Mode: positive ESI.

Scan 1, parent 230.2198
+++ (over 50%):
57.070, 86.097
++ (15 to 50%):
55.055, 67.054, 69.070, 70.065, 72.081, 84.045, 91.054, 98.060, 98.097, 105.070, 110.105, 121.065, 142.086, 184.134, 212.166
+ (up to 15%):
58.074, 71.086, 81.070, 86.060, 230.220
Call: No annotation. RT 0.2 min.

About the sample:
Source: Mus musculus
Acquired on: Q Exactive
Material: cecum tissue
Health: Chagas disease
Time: 12 days post infection
Treatment: Trypanosoma cruzi infection
Method: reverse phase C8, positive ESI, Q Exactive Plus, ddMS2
Title: Mice GIMap Large-Intestine Positive
